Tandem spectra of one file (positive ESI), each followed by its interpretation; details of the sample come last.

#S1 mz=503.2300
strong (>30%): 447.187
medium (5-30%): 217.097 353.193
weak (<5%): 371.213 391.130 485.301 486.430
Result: Tentative composition C25H35N4O5S+. This scan alone may not settle the call. tR 325 s.

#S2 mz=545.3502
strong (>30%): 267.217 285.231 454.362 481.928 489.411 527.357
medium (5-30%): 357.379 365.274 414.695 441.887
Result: Tentative composition C31H50N2O4P+. Another ion of the same compound would help confirm this. tR 354 s.

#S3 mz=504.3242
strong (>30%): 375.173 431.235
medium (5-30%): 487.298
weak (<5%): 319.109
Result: Tentative composition C29H47NO4P+. Estimated probability 0.59. tR 345 s.
Chance of each structure for C29H43O4P [M+NH4]+: CC(C)(C)c1cc2c(c(C(C)(C)C)c1)OP(=O)(O)Oc1c(cc(C(C)(C)C)cc1C(C)(C)C)C2: 0.47; other: 0.53
Assigned peaks: 487.298 = C29H44O4P+ loss of NH3; 431.235 = C25H36O4P+ loss of C4H11N; 375.173 = C21H28O4P+ loss of C8H19N; 319.109 = C17H20O4P+ loss of C12H27N

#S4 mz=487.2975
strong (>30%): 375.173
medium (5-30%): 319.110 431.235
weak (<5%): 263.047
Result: [M+H]+ of C29H43O4P; best candidate, uncertain: CC(C)(C)c1cc2c(c(C(C)(C)C)c1)OP(=O)(O)Oc1c(cc(C(C)(C)C)cc1C(C)(C)C)C2. Class: Organic phosphoric acids and derivatives. Estimated probability 0.54. tR 320 s.
Chance of each structure for C29H43O4P [M+H]+: CC(C)(C)c1cc2c(c(C(C)(C)C)c1)OP(=O)(O)Oc1c(cc(C(C)(C)C)cc1C(C)(C)C)C2: 0.54; CC(C)(C)c1ccc2c(C(C)(C)C)c1Cc1c(C(C)(C)C)ccc(c1C(C)(C)C)OP(=O)(O)O2: 0.04; COP1(=O)Oc2c(cc(C(C)(C)C)cc2C(C)(C)C)-c2cc(C(C)(C)C)cc(C(C)(C)C)c2O1: 0.04; CC(C)(C)c1cc2c(c(C(C)(C)C)c1)Cc1c(cc(C(C)(C)C)cc1C(C)(C)C)OP(=O)(O)O2: 0.04; other: 0.34
Assigned peaks: 431.235 = C25H36O4P+ loss of C4H8; 375.173 = C21H28O4P+ loss of C8H16; 319.110 = C17H20O4P+ loss of C12H24

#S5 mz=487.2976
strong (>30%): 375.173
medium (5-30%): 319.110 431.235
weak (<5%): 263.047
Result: [M+H]+ of C29H43O4P; best candidate, uncertain: CC(C)(C)c1cc2c(c(C(C)(C)C)c1)OP(=O)(O)Oc1c(cc(C(C)(C)C)cc1C(C)(C)C)C2. Class: Organic phosphoric acids and derivatives. Estimated probability 0.54. tR 338 s.
Chance of each structure for C29H43O4P [M+H]+: CC(C)(C)c1cc2c(c(C(C)(C)C)c1)OP(=O)(O)Oc1c(cc(C(C)(C)C)cc1C(C)(C)C)C2: 0.54; CC(C)(C)c1ccc2c(C(C)(C)C)c1Cc1c(C(C)(C)C)ccc(c1C(C)(C)C)OP(=O)(O)O2: 0.04; COP1(=O)Oc2c(cc(C(C)(C)C)cc2C(C)(C)C)-c2cc(C(C)(C)C)cc(C(C)(C)C)c2O1: 0.04; CC(C)(C)c1cc2c(c(C(C)(C)C)c1)Cc1c(cc(C(C)(C)C)cc1C(C)(C)C)OP(=O)(O)O2: 0.04; other: 0.34
Assigned peaks: 431.235 = C25H36O4P+ loss of C4H8; 375.173 = C21H28O4P+ loss of C8H16; 319.110 = C17H20O4P+ loss of C12H24

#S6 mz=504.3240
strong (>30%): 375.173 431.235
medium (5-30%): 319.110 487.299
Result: Tentative composition C29H47NO4P+. Estimated probability 0.59. tR 353 s.
Chance of each structure for C29H43O4P [M+NH4]+: CC(C)(C)c1cc2c(c(C(C)(C)C)c1)OP(=O)(O)Oc1c(cc(C(C)(C)C)cc1C(C)(C)C)C2: 0.47; other: 0.53
Assigned peaks: 487.299 = C29H44O4P+ loss of NH3; 431.235 = C25H36O4P+ loss of C4H11N; 375.173 = C21H28O4P+ loss of C8H19N; 319.110 = C17H20O4P+ loss of C12H27N

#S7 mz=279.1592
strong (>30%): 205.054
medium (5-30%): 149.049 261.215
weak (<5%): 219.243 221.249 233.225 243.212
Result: Tentative composition C16H23O4+. Some main peaks are unassigned, so the spectrum may be mixed. tR 329 s.

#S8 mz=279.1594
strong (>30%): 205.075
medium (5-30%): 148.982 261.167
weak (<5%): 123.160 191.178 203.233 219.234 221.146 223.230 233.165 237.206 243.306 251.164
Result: The ion is C16H23O4+. This scan alone may not settle the call. Some main peaks are unassigned, so the spectrum may be mixed. tR 344 s.

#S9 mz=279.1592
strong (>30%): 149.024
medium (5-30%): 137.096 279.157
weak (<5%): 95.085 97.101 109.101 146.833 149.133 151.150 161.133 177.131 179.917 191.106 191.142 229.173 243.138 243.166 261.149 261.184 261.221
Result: Tentatively Dibutyl phthalate, CCCCOC(=O)c1ccccc1C(=O)OCCCC or a related isomer (C16H22O4, [M+H]+). Class: Benzene and substituted derivatives. Estimated probability 0.50. tR 328 s.
Chance of each structure for C16H22O4 [M+H]+: Dibutyl phthalate, CCCCOC(=O)c1ccccc1C(=O)OCCCC: 0.50; Diisobutyl phthalate, CC(C)COC(=O)c1ccccc1C(=O)OCC(C)C: 0.07; MEHP, CCCCC(CC)COC(=O)c1ccccc1C(=O)O: 0.05; other: 0.38
Assigned peaks: 279.157 = C16H23O4+ precursor; 149.024 = C8H5O3+ loss of C8H18O; 137.096 = C9H13O+ loss of C7H10O3

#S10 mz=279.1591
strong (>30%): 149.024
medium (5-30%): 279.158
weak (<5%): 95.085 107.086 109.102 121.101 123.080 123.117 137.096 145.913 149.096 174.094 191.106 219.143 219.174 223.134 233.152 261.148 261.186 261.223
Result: Tentatively Dibutyl phthalate, CCCCOC(=O)c1ccccc1C(=O)OCCCC or a related isomer (C16H22O4, [M+H]+). Class: Benzene and substituted derivatives. Estimated probability 0.50. tR 318 s.
Chance of each structure for C16H22O4 [M+H]+: Dibutyl phthalate, CCCCOC(=O)c1ccccc1C(=O)OCCCC: 0.50; Diisobutyl phthalate, CC(C)COC(=O)c1ccccc1C(=O)OCC(C)C: 0.07; MEHP, CCCCC(CC)COC(=O)c1ccccc1C(=O)O: 0.05; other: 0.38
Assigned peaks: 279.158 = C16H23O4+ precursor; 149.024 = C8H5O3+ loss of C8H18O; 137.096 = C9H13O+ loss of C7H10O3

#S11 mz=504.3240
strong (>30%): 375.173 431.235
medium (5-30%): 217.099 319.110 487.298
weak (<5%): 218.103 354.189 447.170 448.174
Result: Tentative composition C29H47NO4P+. Estimated probability 0.59. tR 324 s.
Chance of each structure for C29H43O4P [M+NH4]+: CC(C)(C)c1cc2c(c(C(C)(C)C)c1)OP(=O)(O)Oc1c(cc(C(C)(C)C)cc1C(C)(C)C)C2: 0.47; other: 0.53
Assigned peaks: 487.298 = C29H44O4P+ loss of NH3; 431.235 = C25H36O4P+ loss of C4H11N; 375.173 = C21H28O4P+ loss of C8H19N; 319.110 = C17H20O4P+ loss of C12H27N; 217.099 = C10H18O3P+

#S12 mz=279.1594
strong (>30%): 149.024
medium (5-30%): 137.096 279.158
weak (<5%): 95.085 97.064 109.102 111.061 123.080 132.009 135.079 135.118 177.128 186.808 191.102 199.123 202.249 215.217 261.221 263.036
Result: Tentatively Dibutyl phthalate, CCCCOC(=O)c1ccccc1C(=O)OCCCC or a related isomer (C16H22O4, [M+H]+). Class: Benzene and substituted derivatives. Estimated probability 0.50. tR 343 s.
Chance of each structure for C16H22O4 [M+H]+: Dibutyl phthalate, CCCCOC(=O)c1ccccc1C(=O)OCCCC: 0.50; Diisobutyl phthalate, CC(C)COC(=O)c1ccccc1C(=O)OCC(C)C: 0.07; MEHP, CCCCC(CC)COC(=O)c1ccccc1C(=O)O: 0.05; other: 0.38
Assigned peaks: 279.158 = C16H23O4+ precursor; 149.024 = C8H5O3+ loss of C8H18O; 137.096 = C9H13O+ loss of C7H10O3

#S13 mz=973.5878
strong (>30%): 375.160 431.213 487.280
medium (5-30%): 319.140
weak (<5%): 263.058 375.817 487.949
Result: Tentative composition C58H87O8P2+. This scan alone may not settle the call. tR 356 s.

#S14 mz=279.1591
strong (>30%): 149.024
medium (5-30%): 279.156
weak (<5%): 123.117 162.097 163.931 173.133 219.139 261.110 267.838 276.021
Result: Tentatively Dibutyl phthalate, CCCCOC(=O)c1ccccc1C(=O)OCCCC or a related isomer (C16H22O4, [M+H]+). Class: Benzene and substituted derivatives. Estimated probability 0.51. tR 351 s.
Chance of each structure for C16H22O4 [M+H]+: Dibutyl phthalate, CCCCOC(=O)c1ccccc1C(=O)OCCCC: 0.51; Diisobutyl phthalate, CC(C)COC(=O)c1ccccc1C(=O)OCC(C)C: 0.07; MEHP, CCCCC(CC)COC(=O)c1ccccc1C(=O)O: 0.05; other: 0.37
Assigned peaks: 149.024 = C8H5O3+ loss of C8H18O

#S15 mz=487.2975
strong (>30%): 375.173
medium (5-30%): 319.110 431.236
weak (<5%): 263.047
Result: [M+H]+ of C29H43O4P; best candidate, uncertain: CC(C)(C)c1cc2c(c(C(C)(C)C)c1)OP(=O)(O)Oc1c(cc(C(C)(C)C)cc1C(C)(C)C)C2. Class: Organic phosphoric acids and derivatives. Estimated probability 0.54. tR 330 s.
Chance of each structure for C29H43O4P [M+H]+: CC(C)(C)c1cc2c(c(C(C)(C)C)c1)OP(=O)(O)Oc1c(cc(C(C)(C)C)cc1C(C)(C)C)C2: 0.54; CC(C)(C)c1ccc2c(C(C)(C)C)c1Cc1c(C(C)(C)C)ccc(c1C(C)(C)C)OP(=O)(O)O2: 0.04; COP1(=O)Oc2c(cc(C(C)(C)C)cc2C(C)(C)C)-c2cc(C(C)(C)C)cc(C(C)(C)C)c2O1: 0.04; CC(C)(C)c1cc2c(c(C(C)(C)C)c1)Cc1c(cc(C(C)(C)C)cc1C(C)(C)C)OP(=O)(O)O2: 0.04; other: 0.34
Assigned peaks: 431.236 = C25H36O4P+ loss of C4H8; 375.173 = C21H28O4P+ loss of C8H16; 319.110 = C17H20O4P+ loss of C12H24

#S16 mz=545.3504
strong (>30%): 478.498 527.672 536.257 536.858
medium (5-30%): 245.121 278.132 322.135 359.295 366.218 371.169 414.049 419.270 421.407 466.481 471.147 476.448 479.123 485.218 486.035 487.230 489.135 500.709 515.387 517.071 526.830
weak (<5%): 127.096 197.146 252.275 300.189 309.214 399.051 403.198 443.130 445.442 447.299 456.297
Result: Tentative composition C31H50N2O4P+. Another ion of the same compound would help confirm this. Some main peaks are unassigned, so the spectrum may be mixed. tR 317 s.

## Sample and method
Instrument: LTQ Velos ETD
Method: LC-MS/MS lipidomics, positive mode
Run type: pooled QC
Dataset: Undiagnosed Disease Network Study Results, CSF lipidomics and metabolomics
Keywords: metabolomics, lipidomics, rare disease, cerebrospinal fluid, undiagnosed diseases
